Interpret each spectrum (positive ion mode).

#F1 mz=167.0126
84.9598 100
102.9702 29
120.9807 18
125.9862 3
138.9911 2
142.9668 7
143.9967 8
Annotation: Reads as inorganic or metal-containing ion. Observed at 5.2 min.

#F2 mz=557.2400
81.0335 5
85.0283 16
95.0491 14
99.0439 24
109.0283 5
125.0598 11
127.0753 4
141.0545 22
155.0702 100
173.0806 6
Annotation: Ion C23H41O15+, likely [M+H]+ of C23H40O15; structure open. Observed at 5.2 min.
Peak assignments: m/z 81.0335 C5H5O+; m/z 85.0283 C4H5O2+; m/z 95.0491 C6H7O+; m/z 99.0439 C5H7O2+; m/z 109.0283 C6H5O2+; m/z 125.0598 C7H9O2+; m/z 127.0753 C7H11O2+; m/z 141.0545 C7H9O3+; m/z 155.0702 C8H11O3+; m/z 173.0806 C8H13O4+

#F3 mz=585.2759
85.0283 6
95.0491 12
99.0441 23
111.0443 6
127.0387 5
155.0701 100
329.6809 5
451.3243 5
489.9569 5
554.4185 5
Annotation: Ion formula probably C25H45O15+. A better scan would help confirm this. Observed at 5.2 min.
Peak assignments: m/z 85.0283 C4H5O2+; m/z 95.0491 C6H7O+; m/z 99.0441 C5H7O2+; m/z 111.0443 C6H7O2+; m/z 127.0387 C6H7O3+; m/z 155.0701 C8H11O3+

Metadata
Species: Homo sapiens
Instrument: Q Exactive
Study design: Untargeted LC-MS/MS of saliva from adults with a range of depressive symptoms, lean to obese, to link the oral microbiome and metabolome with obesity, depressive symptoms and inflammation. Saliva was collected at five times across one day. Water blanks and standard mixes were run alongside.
Sample: extract: 80% methanol; time: 10:00 h; material: saliva
Project: SEED - Saliva Dataset
